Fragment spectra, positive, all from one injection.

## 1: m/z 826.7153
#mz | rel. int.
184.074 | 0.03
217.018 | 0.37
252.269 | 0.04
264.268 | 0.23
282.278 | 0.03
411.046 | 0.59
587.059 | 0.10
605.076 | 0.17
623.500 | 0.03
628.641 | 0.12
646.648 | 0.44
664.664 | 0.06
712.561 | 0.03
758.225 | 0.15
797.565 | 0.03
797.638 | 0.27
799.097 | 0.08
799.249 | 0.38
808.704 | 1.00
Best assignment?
Likely formula C49H95NO8 ([M+H]+, ion C49H96NO8+). RT = 8.6 min

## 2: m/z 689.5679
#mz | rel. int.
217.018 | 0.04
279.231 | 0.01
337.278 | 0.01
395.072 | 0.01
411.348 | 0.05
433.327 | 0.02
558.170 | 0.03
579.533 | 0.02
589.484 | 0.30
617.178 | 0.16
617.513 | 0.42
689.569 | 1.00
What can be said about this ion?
Best ion formula, uncertain: C41H78NaO6+. Another ion of the same compound would help confirm this. RT = 9.2 min

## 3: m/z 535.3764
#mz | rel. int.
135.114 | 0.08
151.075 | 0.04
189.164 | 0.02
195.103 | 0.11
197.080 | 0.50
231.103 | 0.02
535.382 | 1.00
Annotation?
Formula candidates: C33H52NaO4+ (score 0.11, explains 100%). RT = 8.8 min

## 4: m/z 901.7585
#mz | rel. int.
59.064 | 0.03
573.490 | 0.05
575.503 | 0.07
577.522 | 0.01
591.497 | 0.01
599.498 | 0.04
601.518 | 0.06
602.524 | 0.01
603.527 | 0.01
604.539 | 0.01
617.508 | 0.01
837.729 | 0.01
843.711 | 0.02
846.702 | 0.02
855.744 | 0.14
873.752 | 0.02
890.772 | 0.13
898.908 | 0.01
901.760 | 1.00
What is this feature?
Best ion formula, uncertain: C55H101N2O7+. Another ion of the same compound would help confirm this. RT = 9.1 min

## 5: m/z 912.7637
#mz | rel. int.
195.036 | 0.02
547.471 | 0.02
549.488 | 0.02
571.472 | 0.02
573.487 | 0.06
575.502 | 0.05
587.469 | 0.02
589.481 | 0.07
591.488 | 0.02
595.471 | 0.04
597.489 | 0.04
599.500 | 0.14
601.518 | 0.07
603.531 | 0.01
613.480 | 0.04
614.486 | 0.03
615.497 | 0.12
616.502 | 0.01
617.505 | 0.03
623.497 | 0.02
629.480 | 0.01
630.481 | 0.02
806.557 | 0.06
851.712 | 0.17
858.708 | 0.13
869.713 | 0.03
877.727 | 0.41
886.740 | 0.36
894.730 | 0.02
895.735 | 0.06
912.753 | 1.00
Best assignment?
Neutral losses: NH3 to 895.735, H2O + NH3 to 877.727. RT = 8.9 min

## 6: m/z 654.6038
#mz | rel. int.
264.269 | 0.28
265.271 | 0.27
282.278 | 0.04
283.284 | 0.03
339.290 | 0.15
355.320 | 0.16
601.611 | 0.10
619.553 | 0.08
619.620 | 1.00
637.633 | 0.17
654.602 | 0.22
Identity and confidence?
Best ion formula, uncertain: C40H80NO5+. Some main peaks are unassigned, so the spectrum may be mixed. RT = 8.6 min

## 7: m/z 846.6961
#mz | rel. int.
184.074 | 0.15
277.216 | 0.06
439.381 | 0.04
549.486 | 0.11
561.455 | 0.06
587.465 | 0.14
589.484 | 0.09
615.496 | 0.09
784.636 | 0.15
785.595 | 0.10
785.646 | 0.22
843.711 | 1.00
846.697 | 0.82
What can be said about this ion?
Best ion formula, uncertain: C48H97NO8P+. RT = 9.1 min

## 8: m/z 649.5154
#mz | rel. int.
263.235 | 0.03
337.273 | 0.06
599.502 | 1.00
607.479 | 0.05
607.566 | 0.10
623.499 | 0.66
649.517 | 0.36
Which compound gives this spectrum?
Reads as inorganic or metal-containing ion. RT = 8.9 min

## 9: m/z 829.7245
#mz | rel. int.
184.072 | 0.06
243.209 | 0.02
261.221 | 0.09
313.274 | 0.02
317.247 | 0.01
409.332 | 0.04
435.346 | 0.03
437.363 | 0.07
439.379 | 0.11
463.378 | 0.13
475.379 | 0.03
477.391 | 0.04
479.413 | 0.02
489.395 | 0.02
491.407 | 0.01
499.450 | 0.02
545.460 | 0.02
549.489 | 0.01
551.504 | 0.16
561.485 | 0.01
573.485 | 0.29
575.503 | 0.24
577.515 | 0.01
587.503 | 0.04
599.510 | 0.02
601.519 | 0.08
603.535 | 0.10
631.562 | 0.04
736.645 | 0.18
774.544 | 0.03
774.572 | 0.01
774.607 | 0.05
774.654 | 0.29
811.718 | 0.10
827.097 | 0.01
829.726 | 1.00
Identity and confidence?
Best ion formula, uncertain: C53H97O6+. RT = 9.2 min.
Peak assignments: 829.726 precursor; 811.718 C53H95O5+ (H2O lost); 603.535 C39H71O4+; 601.519 C39H69O4+; 587.503 C38H67O4+; 575.503 C37H67O4+; 573.485 C37H65O4+; 551.504 C35H67O4+; 549.489 C35H65O4+; 545.460 C35H61O4+; 499.450 C34H59O2+; 491.407 C31H55O4+; 489.395 C31H53O4+; 477.391 C30H53O4+; 475.379 C30H51O4+; 463.378 C29H51O4+; 439.379 C27H51O4+; 437.363 C27H49O4+; 435.346 C27H47O4+; 409.332 C25H45O4+; 317.247 C21H33O2+; 313.274 C19H37O3+; 261.221 C18H29O+; 184.072 C9H12O4+•

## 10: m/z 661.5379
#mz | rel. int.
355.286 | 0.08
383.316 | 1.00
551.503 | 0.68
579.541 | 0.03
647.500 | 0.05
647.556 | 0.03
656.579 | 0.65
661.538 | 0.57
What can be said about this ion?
Likely formula C39H74O6 ([M+Na]+, ion C39H74NaO6+). RT = 8.8 min.
Peak assignments: 661.538 precursor; 383.316 C23H43O4+; 355.286 C21H39O4+

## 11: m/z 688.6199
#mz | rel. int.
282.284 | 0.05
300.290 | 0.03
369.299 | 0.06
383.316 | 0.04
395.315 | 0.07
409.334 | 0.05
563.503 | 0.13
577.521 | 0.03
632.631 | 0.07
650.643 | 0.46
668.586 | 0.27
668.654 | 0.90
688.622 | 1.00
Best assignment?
Best ion formula, uncertain: C42H83NNaO4+. Another ion of the same compound would help confirm this. Some main peaks are unassigned, so the spectrum may be mixed. RT = 8.7 min

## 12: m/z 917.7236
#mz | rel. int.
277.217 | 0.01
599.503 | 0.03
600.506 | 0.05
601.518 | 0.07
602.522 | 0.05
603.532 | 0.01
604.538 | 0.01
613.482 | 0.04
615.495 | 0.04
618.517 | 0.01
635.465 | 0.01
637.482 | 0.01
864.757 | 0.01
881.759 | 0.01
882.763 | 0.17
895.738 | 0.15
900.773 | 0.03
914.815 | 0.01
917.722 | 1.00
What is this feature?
Best ion formula, uncertain: C57H98NaO7+. Another ion of the same compound would help confirm this. RT = 9.2 min

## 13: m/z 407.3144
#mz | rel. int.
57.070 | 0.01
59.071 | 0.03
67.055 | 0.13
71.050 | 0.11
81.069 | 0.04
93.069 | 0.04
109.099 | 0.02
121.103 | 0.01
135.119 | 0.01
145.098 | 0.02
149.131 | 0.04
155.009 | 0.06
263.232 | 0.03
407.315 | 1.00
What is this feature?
Best ion formula, uncertain: C25H43O4+. RT = 9.0 min.
Peak assignments: 407.315 precursor; 93.069 C7H9+; 81.069 C6H9+; 71.050 C4H7O+; 67.055 C5H7+; 57.070 C4H9+

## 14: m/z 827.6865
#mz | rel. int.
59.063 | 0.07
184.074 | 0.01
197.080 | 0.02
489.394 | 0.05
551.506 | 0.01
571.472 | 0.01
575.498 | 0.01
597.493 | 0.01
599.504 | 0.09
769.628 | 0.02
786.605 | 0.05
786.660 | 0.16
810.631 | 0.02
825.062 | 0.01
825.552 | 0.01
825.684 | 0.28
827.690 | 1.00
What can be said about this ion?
The ion is C51H91N2O6+. Another ion of the same compound would help confirm this. RT = 9.1 min

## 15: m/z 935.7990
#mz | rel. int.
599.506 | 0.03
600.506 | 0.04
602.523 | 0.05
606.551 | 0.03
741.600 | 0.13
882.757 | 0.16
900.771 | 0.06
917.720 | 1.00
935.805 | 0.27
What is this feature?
Best ion formula, uncertain: C56H107N2O8+. Another ion of the same compound would help confirm this. RT = 9.2 min

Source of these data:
Sample origin: Rattus norvegicus
Preparation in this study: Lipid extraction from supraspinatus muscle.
Setting: left shoulder
Material: supraspinatus muscle
Health: rotator cuff tear
Time: 30 days after surgery
Dataset: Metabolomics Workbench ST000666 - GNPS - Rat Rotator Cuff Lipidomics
Tags: Metabolomics Workbench, ST000666, MS analysis
